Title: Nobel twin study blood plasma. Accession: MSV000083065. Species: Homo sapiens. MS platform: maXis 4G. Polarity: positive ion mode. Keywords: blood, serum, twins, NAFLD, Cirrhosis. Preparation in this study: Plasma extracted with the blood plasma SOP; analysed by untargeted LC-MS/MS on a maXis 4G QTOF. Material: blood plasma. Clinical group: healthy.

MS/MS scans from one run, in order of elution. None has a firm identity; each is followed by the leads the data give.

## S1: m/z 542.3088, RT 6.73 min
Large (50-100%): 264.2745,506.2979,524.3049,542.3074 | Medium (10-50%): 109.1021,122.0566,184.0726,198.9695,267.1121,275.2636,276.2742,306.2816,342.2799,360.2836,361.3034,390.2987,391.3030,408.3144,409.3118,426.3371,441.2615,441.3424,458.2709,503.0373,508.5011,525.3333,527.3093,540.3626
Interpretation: No annotation.

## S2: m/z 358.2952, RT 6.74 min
Large (50-100%): 85.0282 [C4H5O2+],358.2967 [C20H40NO4+ precursor] | Small (0-10%): 84.0805 [C5H10N+],86.0357,119.0846 [C9H11+],127.0413,152.9777,160.0490,161.1301,168.0381,197.1921,207.0323,217.1165,232.0661,245.0792,245.9716,258.2318,289.9462,295.2799,298.1436,299.2236,300.2197,301.2130,306.7622,315.0382,339.2401,341.2194,342.2155
Interpretation: Ion formula probably C20H40NO4+. (p = 0.74)

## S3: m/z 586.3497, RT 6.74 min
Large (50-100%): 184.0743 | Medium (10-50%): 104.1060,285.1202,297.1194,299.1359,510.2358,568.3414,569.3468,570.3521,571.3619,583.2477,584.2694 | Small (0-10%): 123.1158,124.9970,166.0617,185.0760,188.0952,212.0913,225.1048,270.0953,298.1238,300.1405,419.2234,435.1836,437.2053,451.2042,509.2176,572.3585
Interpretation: Ion formula probably C28H54NNaO8P+. Another ion of the same compound would help confirm this.

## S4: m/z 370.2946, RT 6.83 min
Large (50-100%): 85.0282 [C4H5O2+],370.2949 [C21H40NO4+ precursor] | Small (0-10%): 81.0708,85.0658,94.0158,97.0658,119.0849,121.1027,123.1244,144.9570,145.1056,155.0895,159.1127,167.0881,209.1932,221.1088,249.1292,268.2131,268.2638 [C17H34NO+ (C4H6O3 lost)],277.1949,282.9783,299.2309,308.1522,311.2205 [C18H31O4+ (C3H9N lost)],312.2265,313.2249,315.1992,331.0171
Interpretation: Ion formula C21H40NO4+; adduct and structure open. A better scan would help confirm this. (p = 0.97)

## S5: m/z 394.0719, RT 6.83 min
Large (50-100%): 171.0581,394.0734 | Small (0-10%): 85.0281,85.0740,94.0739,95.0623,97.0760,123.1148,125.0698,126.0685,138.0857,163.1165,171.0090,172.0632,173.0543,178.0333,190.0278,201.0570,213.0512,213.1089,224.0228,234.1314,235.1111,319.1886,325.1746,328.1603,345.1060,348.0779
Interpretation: Fragments with one fitting formula: 97.0760 C5H9N2+, 85.0281 C4H5O2+.

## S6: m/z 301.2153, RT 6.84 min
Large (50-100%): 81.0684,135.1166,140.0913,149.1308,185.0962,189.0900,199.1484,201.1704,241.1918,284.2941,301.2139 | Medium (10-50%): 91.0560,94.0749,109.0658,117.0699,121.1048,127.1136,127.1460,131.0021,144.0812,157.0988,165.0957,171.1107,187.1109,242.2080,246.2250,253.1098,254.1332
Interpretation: Fragments with one fitting formula: 135.1166 C10H15+, 117.0699 C9H9+.

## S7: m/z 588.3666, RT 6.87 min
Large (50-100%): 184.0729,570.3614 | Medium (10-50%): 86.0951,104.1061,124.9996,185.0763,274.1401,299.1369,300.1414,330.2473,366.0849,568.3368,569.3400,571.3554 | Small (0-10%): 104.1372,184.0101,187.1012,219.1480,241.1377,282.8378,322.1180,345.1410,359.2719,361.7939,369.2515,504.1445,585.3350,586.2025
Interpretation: Ion formula probably C30H55NO8P+.

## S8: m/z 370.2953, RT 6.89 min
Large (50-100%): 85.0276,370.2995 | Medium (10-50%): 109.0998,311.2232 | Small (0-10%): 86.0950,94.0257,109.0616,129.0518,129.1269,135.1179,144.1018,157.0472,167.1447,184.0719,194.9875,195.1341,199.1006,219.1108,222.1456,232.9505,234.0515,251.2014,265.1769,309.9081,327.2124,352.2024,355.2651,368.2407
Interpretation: Fragments with one fitting formula: 144.1018 C7H14NO2+, 129.1269 C8H17O+.

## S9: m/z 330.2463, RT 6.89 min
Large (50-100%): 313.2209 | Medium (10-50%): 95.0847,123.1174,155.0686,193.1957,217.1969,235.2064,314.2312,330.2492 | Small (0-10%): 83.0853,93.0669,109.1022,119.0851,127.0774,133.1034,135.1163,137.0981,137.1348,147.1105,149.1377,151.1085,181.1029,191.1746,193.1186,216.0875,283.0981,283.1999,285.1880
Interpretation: Ion formula probably C18H36NO2S+. A better scan would help confirm this.

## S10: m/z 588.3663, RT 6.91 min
Large (50-100%): 299.1396 [C15H24O4P+] | Medium (10-50%): 104.1067 [C5H14NO+],184.0719 [C9H12O4+•],271.1443,300.1447,570.3577,571.3520 | Small (0-10%): 86.0988,105.1141,161.0203,183.0887,183.1389,211.0903,211.1212,225.1025,226.1106,239.1143,240.1311,254.1173,255.1634,284.1149,285.1237,466.1007,485.1682,568.3319,569.3148,585.2740,586.3508
Interpretation: Ion formula C30H55NO8P+; adduct and structure open. A better scan would help confirm this. (p = 0.92)

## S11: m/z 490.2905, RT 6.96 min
Large (50-100%): 104.1064 [C5H14NO+],431.2165 [C19H37NaO7P+ (C3H9N lost)],490.2924 [C22H46NNaO7P+ precursor] | Medium (10-50%): 146.9822 [C2H5NaO4P+],184.0731,432.2207,487.2805,487.7833 | Small (0-10%): 86.0956 [C5H12N+],124.9989,180.9559,185.0754,225.0103,240.1007,260.9182,285.2414 [C17H33O3+],287.2495,334.9585,346.9255,415.2701,431.1575,445.2881,449.2512,458.2373,466.2121,488.2470,488.2831,488.3307
Interpretation: Tentatively the lipid LPC 14:0 (C22H46NO7P, [M+Na]+). (p = 0.53)

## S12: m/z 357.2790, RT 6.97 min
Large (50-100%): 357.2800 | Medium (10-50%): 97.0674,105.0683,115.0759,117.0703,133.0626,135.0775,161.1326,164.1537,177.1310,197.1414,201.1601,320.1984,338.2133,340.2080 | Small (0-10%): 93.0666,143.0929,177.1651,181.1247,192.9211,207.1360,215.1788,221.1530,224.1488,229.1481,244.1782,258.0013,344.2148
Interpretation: Ion formula C24H37O2+; adduct and structure open. A better scan would help confirm this. Much of the strong signal is not assigned to this ion.

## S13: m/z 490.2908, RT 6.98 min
Large (50-100%): 104.1065 [C5H14NO+],490.2916 [C22H46NNaO7P+ precursor] | Medium (10-50%): 146.9817 [C2H5NaO4P+],285.2450 [C20H31N+•],431.2160 [C19H37NaO7P+ (C3H9N lost)],432.2260,487.2800,487.3175,487.7850 | Small (0-10%): 86.0965 [C5H12N+],95.0885,105.1086,162.9533,163.0158,184.0751 [C12H10NO+],258.1100,286.2496,387.1932,431.1018,433.2184,445.2769,450.2303,450.3017,451.2994,457.7509,458.2488,488.2856,488.3292
Interpretation: Tentatively the lipid LPC 14:0 (C22H46NO7P, [M+Na]+). (p = 0.54)

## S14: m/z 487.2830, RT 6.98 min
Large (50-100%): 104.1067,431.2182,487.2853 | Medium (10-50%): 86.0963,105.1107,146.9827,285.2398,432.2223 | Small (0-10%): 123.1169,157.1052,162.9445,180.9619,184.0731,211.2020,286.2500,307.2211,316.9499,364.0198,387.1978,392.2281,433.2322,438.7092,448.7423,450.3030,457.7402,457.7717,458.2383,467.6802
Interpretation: Fragments with one fitting formula: 104.1067 C5H14NO+, 86.0963 C5H12N+.

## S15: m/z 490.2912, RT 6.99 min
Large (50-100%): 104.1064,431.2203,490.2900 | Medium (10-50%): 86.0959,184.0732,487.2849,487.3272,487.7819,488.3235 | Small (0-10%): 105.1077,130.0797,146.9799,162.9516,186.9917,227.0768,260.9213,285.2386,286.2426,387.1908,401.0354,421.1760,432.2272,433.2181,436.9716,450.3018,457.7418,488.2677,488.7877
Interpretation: Tentatively the lipid LPC 14:0 (C22H46NO7P, [M+Na]+).
